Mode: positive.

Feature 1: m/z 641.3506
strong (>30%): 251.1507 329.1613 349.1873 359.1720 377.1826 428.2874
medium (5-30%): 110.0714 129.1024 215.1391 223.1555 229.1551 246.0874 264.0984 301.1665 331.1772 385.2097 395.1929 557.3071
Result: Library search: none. Candidate ion formulas, none certain: C29H49N6O10+ (100% of fragment height). Low-mass fragments fit 110.0714 C5H8N3+. Observed at 145 s.

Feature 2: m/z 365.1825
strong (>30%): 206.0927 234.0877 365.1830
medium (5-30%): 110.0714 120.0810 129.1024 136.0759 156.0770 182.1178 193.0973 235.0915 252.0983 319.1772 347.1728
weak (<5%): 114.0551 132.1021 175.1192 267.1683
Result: Tentative composition C17H25N4O5+. May be an in-source fragment. Observed at 146 s.
Fragment ions: 110.0714 = C5H8N3+; 114.0551 = C5H8NO2+; 136.0759 = C8H10NO+; 156.0770 = C6H10N3O2+; 182.1178 = C10H16NO2+; 193.0973 = C10H13N2O2+; 206.0927 = C10H12N3O2+; 234.0877 = C11H12N3O3+; 252.0983 = C11H14N3O4+; 319.1772 = C16H23N4O3+ (CH2O2 lost); 347.1728 = C17H23N4O4+ (H2O lost); 365.1830 = C17H25N4O5+ precursor

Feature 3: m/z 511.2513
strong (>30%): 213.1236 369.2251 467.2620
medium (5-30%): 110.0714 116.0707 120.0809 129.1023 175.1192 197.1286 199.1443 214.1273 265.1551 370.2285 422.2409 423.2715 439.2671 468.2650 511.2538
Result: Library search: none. Candidate ion formulas, none certain: C22H35N6O8+ (88% of fragment height). Neutral losses: CO2 to 467.2620. Low-mass fragments fit 116.0707 C5H10NO2+, 110.0714 C5H8N3+. Observed at 153 s.

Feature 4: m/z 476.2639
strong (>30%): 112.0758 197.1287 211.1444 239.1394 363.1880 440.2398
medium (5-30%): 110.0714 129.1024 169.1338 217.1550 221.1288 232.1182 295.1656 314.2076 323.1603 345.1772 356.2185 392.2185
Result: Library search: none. Formula: undetermined. Low-mass fragments fit 169.1338 C9H17N2O+, 112.0758 C6H10NO+, 110.0714 C5H8N3+. Observed at 137 s.

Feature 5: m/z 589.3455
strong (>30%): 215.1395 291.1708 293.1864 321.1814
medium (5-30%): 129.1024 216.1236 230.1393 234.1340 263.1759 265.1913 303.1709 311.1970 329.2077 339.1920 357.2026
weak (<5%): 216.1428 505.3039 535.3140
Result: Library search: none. Candidate ion formulas, none certain: C30H50N2NaO8+ (97% of fragment height). Observed at 149 s.

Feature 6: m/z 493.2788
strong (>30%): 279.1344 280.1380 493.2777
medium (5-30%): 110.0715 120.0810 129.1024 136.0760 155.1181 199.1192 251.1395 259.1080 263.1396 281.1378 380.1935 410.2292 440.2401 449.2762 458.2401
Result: Ion C23H37N6O6+, likely [M+H]+ of C23H36N6O6; structure open. A better scan would help confirm this. Observed at 151 s.
Fragment ions: 110.0715 = C5H8N3+; 136.0760 = C8H10NO+; 155.1181 = C8H15N2O+; 199.1192 = C8H15N4O2+; 251.1395 = C13H19N2O3+; 259.1080 = C14H15N2O3+; 263.1396 = C14H19N2O3+; 279.1344 = C14H19N2O4+; 380.1935 = C17H26N5O5+; 410.2292 = C20H32N3O6+ (C3H5N3 lost); 458.2401 = C23H32N5O5+ (H2O + NH3 lost); 493.2777 = C23H37N6O6+ precursor

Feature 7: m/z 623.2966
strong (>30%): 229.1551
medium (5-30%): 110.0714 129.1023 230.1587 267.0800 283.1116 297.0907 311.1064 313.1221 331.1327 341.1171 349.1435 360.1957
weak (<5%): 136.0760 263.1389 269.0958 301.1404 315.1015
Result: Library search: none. Candidate ion formulas, none certain: C34H43N2O9+ (92% of fragment height). Low-mass fragments fit 110.0714 C5H8N3+. Observed at 150 s.

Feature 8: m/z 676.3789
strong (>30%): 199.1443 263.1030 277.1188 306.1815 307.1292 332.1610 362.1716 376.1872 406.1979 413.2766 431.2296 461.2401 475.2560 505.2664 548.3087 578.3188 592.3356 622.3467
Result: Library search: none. Formula: undetermined. Neutral losses: 3 H2O to 622.3467. Observed at 143 s.

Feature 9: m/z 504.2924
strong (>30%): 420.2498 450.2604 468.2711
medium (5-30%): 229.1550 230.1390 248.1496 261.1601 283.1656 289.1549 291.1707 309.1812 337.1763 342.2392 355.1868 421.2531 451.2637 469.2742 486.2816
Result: Tentative composition C23H42N3O9+. Observed at 154 s.
Fragment ions: 229.1550 = C11H21N2O3+; 230.1390 = C11H20NO4+; 248.1496 = C11H22NO5+; 261.1601 = C15H21N2O2+; 283.1656 = C14H23N2O4+; 309.1812 = C16H25N2O4+; 342.2392 = C17H32N3O4+; 355.1868 = C17H27N2O6+; 420.2498 = C22H34N3O5+ (CH8O4 lost); 450.2604 = C23H36N3O6+ (3 H2O lost); 468.2711 = C23H38N3O7+ (2 H2O lost); 486.2816 = C23H40N3O8+ (H2O lost)

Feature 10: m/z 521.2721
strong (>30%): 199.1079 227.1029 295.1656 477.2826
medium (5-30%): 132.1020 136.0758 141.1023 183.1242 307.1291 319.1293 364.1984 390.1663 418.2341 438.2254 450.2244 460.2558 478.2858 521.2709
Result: Tentative composition C24H37N6O7+. Observed at 153 s.
Fragment ions: 132.1020 = C6H14NO2+; 136.0758 = C8H10NO+; 141.1023 = C7H13N2O+; 183.1242 = C8H15N4O+; 199.1079 = C9H15N2O3+; 227.1029 = C10H15N2O4+; 295.1656 = C15H23N2O4+; 307.1291 = C15H19N2O5+; 319.1293 = C16H19N2O5+; 364.1984 = C17H26N5O4+; 390.1663 = C19H24N3O6+; 418.2341 = C22H32N3O5+; 438.2254 = C21H32N3O7+ (C3H5N3 lost); 450.2244 = C22H32N3O7+ (C2H5N3 lost); 460.2558 = C23H34N5O5+ (CH3NO2 lost); 477.2826 = C23H37N6O5+ (CO2 lost); 521.2709 = C24H37N6O7+ precursor

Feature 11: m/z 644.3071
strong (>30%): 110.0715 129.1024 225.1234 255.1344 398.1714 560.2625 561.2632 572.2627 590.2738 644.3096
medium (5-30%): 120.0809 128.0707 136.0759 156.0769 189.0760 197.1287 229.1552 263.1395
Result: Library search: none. Formula: undetermined. Low-mass fragments fit 156.0769 C6H10N3O2+, 136.0759 C8H10NO+, 128.0707 C6H10NO2+, 110.0715 C5H8N3+. Observed at 138 s.

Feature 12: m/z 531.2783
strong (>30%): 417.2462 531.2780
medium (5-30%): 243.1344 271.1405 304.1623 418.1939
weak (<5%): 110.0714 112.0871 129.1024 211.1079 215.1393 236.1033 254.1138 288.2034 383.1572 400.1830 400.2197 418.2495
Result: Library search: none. Formula: undetermined. Low-mass fragments fit 112.0871 C5H10N3+, 110.0714 C5H8N3+. Observed at 137 s.

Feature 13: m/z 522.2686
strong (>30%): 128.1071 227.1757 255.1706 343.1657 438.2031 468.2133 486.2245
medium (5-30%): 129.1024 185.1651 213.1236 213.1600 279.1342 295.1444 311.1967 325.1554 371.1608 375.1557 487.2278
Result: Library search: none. Formula: undetermined. Low-mass fragments fit 128.1071 C7H14NO+. Observed at 145 s.

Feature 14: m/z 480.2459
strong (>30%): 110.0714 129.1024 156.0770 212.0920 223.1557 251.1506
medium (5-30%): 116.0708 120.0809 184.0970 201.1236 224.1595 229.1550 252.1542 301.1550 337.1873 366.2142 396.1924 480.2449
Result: Tentative composition C22H34N5O7+. Observed at 144 s.
Fragment ions: 110.0714 = C5H8N3+; 116.0708 = C5H10NO2+; 156.0770 = C6H10N3O2+; 184.0970 = C9H14NO3+; 201.1236 = C9H17N2O3+; 212.0920 = C10H14NO4+; 223.1557 = C11H19N4O+; 229.1550 = C11H21N2O3+; 251.1506 = C12H19N4O2+; 301.1550 = C17H21N2O3+; 337.1873 = C16H25N4O4+; 366.2142 = C17H28N5O4+; 480.2449 = C22H34N5O7+ precursor

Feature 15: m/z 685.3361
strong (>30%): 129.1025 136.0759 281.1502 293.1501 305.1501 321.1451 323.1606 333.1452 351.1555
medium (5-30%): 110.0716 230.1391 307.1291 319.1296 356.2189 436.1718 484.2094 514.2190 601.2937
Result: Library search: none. Formula: undetermined. Low-mass fragments fit 136.0759 C8H10NO+, 110.0716 C5H8N3+. Observed at 150 s.

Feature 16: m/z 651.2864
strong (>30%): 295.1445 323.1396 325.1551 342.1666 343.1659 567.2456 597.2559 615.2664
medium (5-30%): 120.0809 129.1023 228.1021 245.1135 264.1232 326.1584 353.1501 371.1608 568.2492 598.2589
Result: Ion C30H43N4O12+, likely [M+H]+ of C30H42N4O12; structure open. Observed at 152 s.
Fragment ions: 228.1021 = C14H14NO2+; 245.1135 = C10H17N2O5+; 264.1232 = C14H18NO4+; 295.1445 = C18H19N2O2+; 323.1396 = C19H19N2O3+; 325.1551 = C19H21N2O3+; 342.1666 = C15H24N3O6+; 343.1659 = C19H23N2O4+; 353.1501 = C20H21N2O4+; 371.1608 = C20H23N2O5+; 597.2559 = C30H37N4O9+ (3 H2O lost); 615.2664 = C30H39N4O10+ (2 H2O lost)

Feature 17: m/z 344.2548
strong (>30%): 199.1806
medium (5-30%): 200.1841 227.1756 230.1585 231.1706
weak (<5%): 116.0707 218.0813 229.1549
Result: Tentatively Ile-Leu-Val, CCC(C)C(N)C(=O)NC(CC(C)C)C(=O)NC(C(=O)O)C(C)C or a related isomer (C17H33N3O4, [M+H]+). Observed at 148 s.
Fragment ions: 199.1806 = C11H23N2O+; 227.1756 = C12H23N2O2+; 231.1706 = C11H23N2O3+
Possible structures for C17H33N3O4 [M+H]+ (probability): 5% Leu-Leu-Val, CC(C)CC(N)C(=O)NC(CC(C)C)C(=O)NC(C(=O)O)C(C)C; 5% Ile-Ile-Val, CCC(C)C(N)C(=O)NC(C(=O)NC(C(=O)O)C(C)C)C(C)CC; 4% Ile-Leu-Val, CCC(C)C(N)C(=O)NC(CC(C)C)C(=O)NC(C(=O)O)C(C)C; 3% Leu-Ile-Val, CCC(C)C(NC(=O)C(N)CC(C)C)C(=O)NC(C(=O)O)C(C)C; 83% not listed

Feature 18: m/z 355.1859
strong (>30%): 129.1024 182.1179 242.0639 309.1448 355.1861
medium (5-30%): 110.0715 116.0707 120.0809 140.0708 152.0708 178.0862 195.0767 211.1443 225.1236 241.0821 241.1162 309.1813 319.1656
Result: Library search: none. Candidate ion formulas, none certain: C17H27N2O6+ (81% of fragment height). If right, neutral C17H26N2O6, [M+H]+. If C17H27N2O6+: peaks explained: 319.1656 C17H23N2O4+, 309.1813 C16H25N2O4+, 309.1448 C15H21N2O5+, 241.0821 C10H13N2O5+, 225.1236 C11H17N2O3+, 211.1443 C11H19N2O2+, 195.0767 C9H11N2O3+, 182.1179 C10H16NO2+, 178.0862 C10H12NO2+, 152.0708 C8H10NO2+, 140.0708 C7H10NO2+, 116.0707 C5H10NO2+. Neutral losses: 2 H2O to 319.1656, CH2O2 to 309.1813, C2H6O to 309.1448. Observed at 147 s.

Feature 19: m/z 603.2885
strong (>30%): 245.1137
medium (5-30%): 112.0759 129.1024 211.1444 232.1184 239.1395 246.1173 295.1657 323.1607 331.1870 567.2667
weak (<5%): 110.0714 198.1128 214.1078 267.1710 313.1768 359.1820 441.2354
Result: Tentative composition C26H43N4O12+. Observed at 137 s.
Fragment ions: 112.0759 = C6H10NO+; 198.1128 = C10H16NO3+; 211.1444 = C11H19N2O2+; 214.1078 = C10H16NO4+; 232.1184 = C10H18NO5+; 239.1395 = C12H19N2O3+; 245.1137 = C10H17N2O5+; 295.1657 = C15H23N2O4+; 323.1607 = C16H23N2O5+; 331.1870 = C15H27N2O6+; 441.2354 = C20H33N4O7+; 567.2667 = C26H39N4O10+ (2 H2O lost)

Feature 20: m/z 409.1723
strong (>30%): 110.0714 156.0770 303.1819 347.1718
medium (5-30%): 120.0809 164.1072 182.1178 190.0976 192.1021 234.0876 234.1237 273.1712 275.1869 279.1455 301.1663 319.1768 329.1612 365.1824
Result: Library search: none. Candidate ion formulas, none certain: C18H25N4O7+ (100% of fragment height). Neutral losses: CO2 to 365.1824. Low-mass fragments fit 164.1072 C10H14NO+, 156.0770 C6H10N3O2+, 110.0714 C5H8N3+. Observed at 154 s.

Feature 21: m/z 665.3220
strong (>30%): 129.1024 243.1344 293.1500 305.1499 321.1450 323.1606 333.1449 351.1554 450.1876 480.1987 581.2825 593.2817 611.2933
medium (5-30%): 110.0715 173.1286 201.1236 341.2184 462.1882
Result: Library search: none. Formula: undetermined. Low-mass fragments fit 173.1286 C8H17N2O2+, 110.0715 C5H8N3+. Observed at 146 s.

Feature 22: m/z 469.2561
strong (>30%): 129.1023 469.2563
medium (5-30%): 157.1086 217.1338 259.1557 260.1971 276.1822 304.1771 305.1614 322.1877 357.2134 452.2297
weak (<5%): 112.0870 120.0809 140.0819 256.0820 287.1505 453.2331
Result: Tentatively Arg-Phe-Phe, NC(N)=NCCCC(N)C(=O)NC(Cc1ccccc1)C(=O)NC(Cc1ccccc1)C(=O)O or a related isomer (C24H32N6O4, [M+H]+). Likely class: Polypeptides. Observed at 153 s.
Fragment ions: 112.0870 = C5H10N3+; 140.0819 = C6H10N3O+; 157.1086 = C6H13N4O+; 217.1338 = C13H17N2O+; 259.1557 = C14H19N4O+; 260.1971 = C12H26N3O3+; 276.1822 = C14H22N5O+; 287.1505 = C15H19N4O2+; 304.1771 = C15H22N5O2+; 305.1614 = C15H21N4O3+; 322.1877 = C15H24N5O3+; 452.2297 = C24H30N5O4+ (NH3 lost); 469.2563 = C24H33N6O4+ precursor
Possible structures for C24H32N6O4 [M+H]+ (probability): 39% Arg-Phe-Phe, NC(N)=NCCCC(N)C(=O)NC(Cc1ccccc1)C(=O)NC(Cc1ccccc1)C(=O)O; 5% Phe-Arg-Phe, NC(N)=NCCCC(NC(=O)C(N)Cc1ccccc1)C(=O)NC(Cc1ccccc1)C(=O)O; 56% not listed

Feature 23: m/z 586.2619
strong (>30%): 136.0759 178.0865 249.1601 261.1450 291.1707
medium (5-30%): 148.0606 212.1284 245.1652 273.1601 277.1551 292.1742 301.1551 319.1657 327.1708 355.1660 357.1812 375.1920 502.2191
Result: Tentative composition C26H40N3O12+. Observed at 150 s.
Fragment ions: 136.0759 = C8H10NO+; 148.0606 = C5H10NO4+; 178.0865 = C10H12NO2+; 212.1284 = C11H18NO3+; 245.1652 = C15H21N2O+; 249.1601 = C14H21N2O2+; 261.1450 = C11H21N2O5+; 273.1601 = C16H21N2O2+; 277.1551 = C15H21N2O3+; 291.1707 = C16H23N2O3+; 301.1551 = C17H21N2O3+; 319.1657 = C17H23N2O4+; 327.1708 = C19H23N2O3+; 357.1812 = C20H25N2O4+; 375.1920 = C20H27N2O5+; 502.2191 = C25H32N3O8+ (CH8O4 lost)

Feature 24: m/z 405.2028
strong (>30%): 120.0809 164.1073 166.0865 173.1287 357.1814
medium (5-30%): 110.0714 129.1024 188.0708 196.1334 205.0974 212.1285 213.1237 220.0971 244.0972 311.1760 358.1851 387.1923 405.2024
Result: Ion C21H29N2O6+, likely [M+H]+ of C21H28N2O6; structure open. Observed at 152 s.
Fragment ions: 164.1073 = C10H14NO+; 166.0865 = C9H12NO2+; 173.1287 = C8H17N2O2+; 188.0708 = C11H10NO2+; 196.1334 = C11H18NO2+; 205.0974 = C11H13N2O2+; 212.1285 = C11H18NO3+; 213.1237 = C10H17N2O3+; 220.0971 = C12H14NO3+; 244.0972 = C14H14NO3+; 311.1760 = C19H23N2O2+ (C2H6O4 lost); 357.1814 = C20H25N2O4+ (CH4O2 lost); 387.1923 = C21H27N2O5+ (H2O lost); 405.2024 = C21H29N2O6+ precursor

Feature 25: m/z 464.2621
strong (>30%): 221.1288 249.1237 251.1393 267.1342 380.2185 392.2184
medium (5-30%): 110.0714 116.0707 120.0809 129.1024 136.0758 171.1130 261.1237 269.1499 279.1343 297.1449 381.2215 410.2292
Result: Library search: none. Candidate ion formulas, none certain: C21H34N7O5+ (97% of fragment height). Low-mass fragments fit 171.1130 C8H15N2O2+, 136.0758 C8H10NO+, 116.0707 C5H10NO2+, 110.0714 C5H8N3+. Observed at 149 s.

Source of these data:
Species: Methylibium sp. YR605
Acquired on: Q Exactive
Strain: Methylibium sp. YR605
Material: culture supernatant
Method: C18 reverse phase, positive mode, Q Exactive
Extract: methanol-water (1:1)
Medium: R2A
Project: Populus trees 153 microbial isolates
Keywords: Populus tree, Plant-microbiome
